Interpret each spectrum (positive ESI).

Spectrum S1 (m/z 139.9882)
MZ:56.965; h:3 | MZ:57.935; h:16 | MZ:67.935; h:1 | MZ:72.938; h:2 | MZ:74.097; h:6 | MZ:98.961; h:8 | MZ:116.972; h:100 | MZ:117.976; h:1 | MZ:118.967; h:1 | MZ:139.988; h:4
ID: Likely inorganic or metal-containing ion. A better scan would help confirm this. (p = 0.78). RT = 429 s

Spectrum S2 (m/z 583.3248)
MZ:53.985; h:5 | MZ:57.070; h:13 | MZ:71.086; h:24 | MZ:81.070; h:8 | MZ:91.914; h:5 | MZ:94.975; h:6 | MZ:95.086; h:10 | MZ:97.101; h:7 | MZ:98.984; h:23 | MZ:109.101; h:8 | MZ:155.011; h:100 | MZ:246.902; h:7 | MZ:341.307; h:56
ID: Probably LPI 18:0, C27H53O12P, as [M+H-H2O]+. (p = 0.81). RT = 429 s.
Peaks:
57.070 = C4H9+
71.086 = C5H11+
81.070 = C6H9+
95.086 = C7H11+
97.101 = C7H13+
98.984 = H4O4P+
109.101 = C8H13+
155.011 = C3H8O5P+
341.307 = C21H41O3+

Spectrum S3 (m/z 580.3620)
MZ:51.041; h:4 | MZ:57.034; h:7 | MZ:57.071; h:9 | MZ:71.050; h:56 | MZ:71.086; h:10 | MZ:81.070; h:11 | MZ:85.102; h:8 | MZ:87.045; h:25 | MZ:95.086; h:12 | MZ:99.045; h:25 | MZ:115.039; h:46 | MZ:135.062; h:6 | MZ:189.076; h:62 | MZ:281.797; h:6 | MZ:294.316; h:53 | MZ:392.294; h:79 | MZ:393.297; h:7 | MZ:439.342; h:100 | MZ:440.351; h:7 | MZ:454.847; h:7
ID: Tentatively the lipid PE 23:1;O (C28H54NO9P, [M+H]+). A better scan would help confirm this. (p = 0.77). RT = 430 s.
Peaks:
57.034 = C3H5O+
57.071 = C4H9+
71.050 = C4H7O+
71.086 = C5H11+
81.070 = C6H9+
85.102 = C6H13+
87.045 = C4H7O2+
95.086 = C7H11+
99.045 = C5H7O2+
115.039 = C5H7O3+
189.076 = C8H13O5+
294.316 = C20H40N+
392.294 = C20H43NO4P+
439.342 = C26H47O5+
440.351 = C22H51NO5P+

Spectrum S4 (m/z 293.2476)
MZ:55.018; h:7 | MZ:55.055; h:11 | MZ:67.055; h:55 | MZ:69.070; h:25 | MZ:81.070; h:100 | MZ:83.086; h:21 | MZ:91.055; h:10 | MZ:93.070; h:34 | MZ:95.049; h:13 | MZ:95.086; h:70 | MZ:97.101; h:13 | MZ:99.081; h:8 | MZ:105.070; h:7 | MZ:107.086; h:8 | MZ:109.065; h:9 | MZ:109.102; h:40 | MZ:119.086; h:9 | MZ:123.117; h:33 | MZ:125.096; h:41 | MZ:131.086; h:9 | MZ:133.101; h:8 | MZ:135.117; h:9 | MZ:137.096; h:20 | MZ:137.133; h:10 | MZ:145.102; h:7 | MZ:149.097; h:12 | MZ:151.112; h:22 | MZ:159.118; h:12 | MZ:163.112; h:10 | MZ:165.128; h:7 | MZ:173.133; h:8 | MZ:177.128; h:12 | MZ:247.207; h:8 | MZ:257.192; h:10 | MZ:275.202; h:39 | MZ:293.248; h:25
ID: Tentatively the lipid FA 18:3 methyl ester (C19H32O2, [M+H]+). (p = 0.56). RT = 430 s.
Peaks:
55.018 = C3H3O+
55.055 = C4H7+
67.055 = C5H7+
69.070 = C5H9+
81.070 = C6H9+
83.086 = C6H11+
91.055 = C7H7+
93.070 = C7H9+
95.049 = C6H7O+
95.086 = C7H11+
97.101 = C7H13+
99.081 = C6H11O+
105.070 = C8H9+
107.086 = C8H11+
109.065 = C7H9O+
109.102 = C8H13+
119.086 = C9H11+
123.117 = C9H15+
125.096 = C8H13O+
131.086 = C10H11+
133.101 = C10H13+
135.117 = C10H15+
137.096 = C9H13O+
137.133 = C10H17+
145.102 = C11H13+
149.097 = C10H13O+
151.112 = C10H15O+
159.118 = C12H15+
163.112 = C11H15O+
165.128 = C11H17O+
177.128 = C12H17O+
293.248 = precursor

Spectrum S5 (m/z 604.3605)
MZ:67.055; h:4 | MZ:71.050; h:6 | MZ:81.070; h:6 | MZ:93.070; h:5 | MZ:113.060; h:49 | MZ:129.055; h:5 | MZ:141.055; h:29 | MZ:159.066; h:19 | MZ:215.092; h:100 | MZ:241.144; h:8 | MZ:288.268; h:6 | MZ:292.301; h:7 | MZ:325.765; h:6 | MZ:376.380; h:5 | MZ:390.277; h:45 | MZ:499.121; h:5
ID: Best ion formula, uncertain: C30H55NO9P+. A better scan would help confirm this. (p = 0.71). RT = 430 s.
Peaks:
71.050 = C4H7O+
81.070 = C6H9+
93.070 = C7H9+
113.060 = C6H9O2+
129.055 = C6H9O3+
141.055 = C7H9O3+
159.066 = C7H11O4+
215.092 = C10H15O5+
241.144 = C13H21O4+
288.268 = C20H34N+
292.301 = C20H38N+
390.277 = C20H41NO4P+
Possible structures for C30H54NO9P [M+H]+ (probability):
CCCCCCCCCCCCCCCCCC(=O)OCC(COP(=O)(O)OCCN)OC(=O)CCc1ccco1 (in silico) (0.13)
something else (0.87)

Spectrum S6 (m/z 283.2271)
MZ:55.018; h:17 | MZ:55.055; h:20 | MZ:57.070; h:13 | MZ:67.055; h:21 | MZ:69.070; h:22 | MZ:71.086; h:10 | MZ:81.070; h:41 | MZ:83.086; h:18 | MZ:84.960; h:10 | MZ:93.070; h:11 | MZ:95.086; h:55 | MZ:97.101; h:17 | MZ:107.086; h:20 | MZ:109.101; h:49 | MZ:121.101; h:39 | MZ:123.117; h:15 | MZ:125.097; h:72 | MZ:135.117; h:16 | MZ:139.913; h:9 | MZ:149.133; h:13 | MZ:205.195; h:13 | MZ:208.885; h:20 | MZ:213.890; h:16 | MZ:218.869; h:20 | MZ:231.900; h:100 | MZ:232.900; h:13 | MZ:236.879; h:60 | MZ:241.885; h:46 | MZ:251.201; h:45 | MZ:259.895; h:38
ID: Best ion formula, uncertain: C17H31O3+. (p = 0.70). RT = 431 s.
Peaks:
55.018 = C3H3O+
55.055 = C4H7+
57.070 = C4H9+
67.055 = C5H7+
69.070 = C5H9+
71.086 = C5H11+
81.070 = C6H9+
83.086 = C6H11+
93.070 = C7H9+
95.086 = C7H11+
97.101 = C7H13+
107.086 = C8H11+
109.101 = C8H13+
121.101 = C9H13+
123.117 = C9H15+
125.097 = C8H13O+
135.117 = C10H15+
149.133 = C11H17+
205.195 = C15H25+
251.201 = C16H27O2+

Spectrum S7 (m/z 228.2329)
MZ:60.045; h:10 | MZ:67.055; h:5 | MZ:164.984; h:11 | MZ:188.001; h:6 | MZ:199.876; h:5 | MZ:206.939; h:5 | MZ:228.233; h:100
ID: Composition C14H30NO+; not identified further. A better scan would help confirm this. RT = 432 s

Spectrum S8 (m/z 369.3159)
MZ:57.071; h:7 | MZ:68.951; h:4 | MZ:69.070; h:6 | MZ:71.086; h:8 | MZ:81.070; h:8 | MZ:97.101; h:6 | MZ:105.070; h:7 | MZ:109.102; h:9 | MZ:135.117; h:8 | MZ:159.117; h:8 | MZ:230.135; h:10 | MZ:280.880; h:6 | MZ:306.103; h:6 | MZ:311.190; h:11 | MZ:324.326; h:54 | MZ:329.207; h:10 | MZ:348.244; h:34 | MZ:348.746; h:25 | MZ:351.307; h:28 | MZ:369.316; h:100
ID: Best ion formula, uncertain: C26H41O+. A better scan would help confirm this. RT = 432 s

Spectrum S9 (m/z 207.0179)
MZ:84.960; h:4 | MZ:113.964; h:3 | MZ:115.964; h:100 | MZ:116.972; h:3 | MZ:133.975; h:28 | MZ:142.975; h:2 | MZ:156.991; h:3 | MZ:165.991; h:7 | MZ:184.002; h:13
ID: Likely inorganic or metal-containing ion. (p = 0.80). RT = 433 s

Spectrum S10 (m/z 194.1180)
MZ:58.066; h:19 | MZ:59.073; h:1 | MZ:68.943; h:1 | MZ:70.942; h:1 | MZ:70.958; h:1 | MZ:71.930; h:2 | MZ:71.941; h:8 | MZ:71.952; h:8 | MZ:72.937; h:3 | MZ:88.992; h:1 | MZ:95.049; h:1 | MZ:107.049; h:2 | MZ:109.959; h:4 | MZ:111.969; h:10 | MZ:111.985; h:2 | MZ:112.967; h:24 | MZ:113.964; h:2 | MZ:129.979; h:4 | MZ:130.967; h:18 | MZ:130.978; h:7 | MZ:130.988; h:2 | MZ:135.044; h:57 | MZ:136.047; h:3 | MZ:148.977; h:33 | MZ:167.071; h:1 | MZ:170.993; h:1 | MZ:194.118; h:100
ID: Tentatively (4-carboxyphenyl)methyl-trimethylazanium, C[N+](C)(C)Cc1ccc(C(=O)O)cc1 (C11H16NO2, [M]+). RT = 435 s

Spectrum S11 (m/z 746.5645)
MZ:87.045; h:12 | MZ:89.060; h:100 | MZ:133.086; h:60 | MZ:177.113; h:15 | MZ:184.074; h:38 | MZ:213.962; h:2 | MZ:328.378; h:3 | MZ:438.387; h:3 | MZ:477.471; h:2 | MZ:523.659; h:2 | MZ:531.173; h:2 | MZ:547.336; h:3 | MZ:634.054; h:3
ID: Fragments with one fitting formula: 133.086 C6H13O3+, 89.060 C4H9O2+, 87.045 C4H7O2+. No confident formula. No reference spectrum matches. RT = 435 s

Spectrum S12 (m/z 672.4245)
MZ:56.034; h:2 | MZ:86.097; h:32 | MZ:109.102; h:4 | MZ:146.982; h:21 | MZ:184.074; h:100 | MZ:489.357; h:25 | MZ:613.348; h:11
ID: Best ion formula, uncertain: C33H64NNaO9P+. Likely class: Glycerophospholipids. (p = 0.63). RT = 435 s.
Peaks:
86.097 = C5H12N+
146.982 = C2H5NaO4P+
613.348 = C30H55NaO9P+

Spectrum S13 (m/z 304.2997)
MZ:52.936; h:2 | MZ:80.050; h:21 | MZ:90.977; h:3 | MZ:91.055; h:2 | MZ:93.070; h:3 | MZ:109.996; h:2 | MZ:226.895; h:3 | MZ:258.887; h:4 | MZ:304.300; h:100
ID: Composition C21H38N+; not identified further. Likely class: Pyridines and derivatives. A better scan would help confirm this. (p = 0.97). RT = 436 s.
Peaks:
80.050 = C5H6N+
91.055 = C7H7+
93.070 = C7H9+
304.300 = precursor

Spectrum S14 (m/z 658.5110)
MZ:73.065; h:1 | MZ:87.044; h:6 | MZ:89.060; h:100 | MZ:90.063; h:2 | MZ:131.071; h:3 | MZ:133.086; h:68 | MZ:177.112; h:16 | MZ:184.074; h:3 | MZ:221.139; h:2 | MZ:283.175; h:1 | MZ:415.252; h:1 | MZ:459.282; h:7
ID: Likely formula C33H68O11 ([M+NH4]+, ion C33H72NO11+). Likely class: Organooxygen compounds. (p = 0.78). RT = 437 s.
Peaks:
87.044 = C4H7O2+
89.060 = C4H9O2+
133.086 = C6H13O3+
177.112 = C8H17O4+
459.282 = C20H43O11+
Possible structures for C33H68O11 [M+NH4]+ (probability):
C13-Alcohol-10-ethoxylate, CCCCCCCCCCCCCOCCOCCOCCOCCOCCOCCOCCOCCOCCOCCO (0.23)
CCCCCCCCCCCC(C)OCCOCCOCCOCCOCCOCCOCCOCCOCCOCCO (0.20)
CC(C)CCCCCCCCCCOCCOCCOCCOCCOCCOCCOCCOCCOCCOCCO (0.05)
something else (0.52)

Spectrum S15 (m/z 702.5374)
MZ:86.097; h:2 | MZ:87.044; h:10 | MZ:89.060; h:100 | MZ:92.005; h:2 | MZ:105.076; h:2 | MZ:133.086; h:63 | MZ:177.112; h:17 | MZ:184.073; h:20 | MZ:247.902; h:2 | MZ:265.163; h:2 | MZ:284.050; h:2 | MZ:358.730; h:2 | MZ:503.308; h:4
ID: Likely formula C35H72O12 ([M+NH4]+, ion C35H76NO12+). Likely class: Organooxygen compounds. (p = 0.85). RT = 437 s.
Peaks:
87.044 = C4H7O2+
89.060 = C4H9O2+
133.086 = C6H13O3+
177.112 = C8H17O4+
184.073 = C9H12O4+•
Possible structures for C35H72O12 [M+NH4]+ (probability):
CCCCCCCCCCCCCOCCOCCOCCOCCOCCOCCOCCOCCOCCOCCOCCO (0.46)
CC(C)CCCCCCCCCCOCCOCCOCCOCCOCCOCCOCCOCCOCCOCCOCCO (0.04)
something else (0.50)

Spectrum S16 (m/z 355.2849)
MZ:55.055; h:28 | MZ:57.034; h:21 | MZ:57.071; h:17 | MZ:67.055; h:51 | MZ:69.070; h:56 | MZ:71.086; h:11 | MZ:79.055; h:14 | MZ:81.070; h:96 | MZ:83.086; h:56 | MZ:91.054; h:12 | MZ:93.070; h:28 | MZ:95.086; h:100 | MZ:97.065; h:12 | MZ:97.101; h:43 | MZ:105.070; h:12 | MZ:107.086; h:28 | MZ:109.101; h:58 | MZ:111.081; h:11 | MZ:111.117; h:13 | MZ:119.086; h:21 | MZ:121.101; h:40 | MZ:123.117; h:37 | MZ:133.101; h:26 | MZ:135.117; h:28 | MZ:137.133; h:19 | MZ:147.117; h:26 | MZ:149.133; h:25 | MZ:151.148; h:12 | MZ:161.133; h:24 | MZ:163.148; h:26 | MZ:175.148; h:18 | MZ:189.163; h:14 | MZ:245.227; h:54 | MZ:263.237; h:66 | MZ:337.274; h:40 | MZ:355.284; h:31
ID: Likely formula C21H38O4 ([M+H]+, ion C21H39O4+). (p = 0.97). RT = 439 s.
Peaks:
55.055 = C4H7+
57.034 = C3H5O+
57.071 = C4H9+
67.055 = C5H7+
69.070 = C5H9+
71.086 = C5H11+
79.055 = C6H7+
81.070 = C6H9+
83.086 = C6H11+
91.054 = C7H7+
93.070 = C7H9+
95.086 = C7H11+
97.065 = C6H9O+
97.101 = C7H13+
105.070 = C8H9+
107.086 = C8H11+
109.101 = C8H13+
111.081 = C7H11O+
111.117 = C8H15+
119.086 = C9H11+
121.101 = C9H13+
123.117 = C9H15+
133.101 = C10H13+
135.117 = C10H15+
137.133 = C10H17+
147.117 = C11H15+
149.133 = C11H17+
151.148 = C11H19+
161.133 = C12H17+
163.148 = C12H19+
175.148 = C13H19+
189.163 = C14H21+
245.227 = C18H29+
263.237 = C18H31O+
337.274 = C21H37O3+
355.284 = precursor

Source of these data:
Species: Mus musculus
Instrument: Q Exactive
Material: bladder
Extract: methanol-water (1:1)
Method: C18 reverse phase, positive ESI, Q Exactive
Sex: female
Study: ABX 3D Mouse Plates 17-21
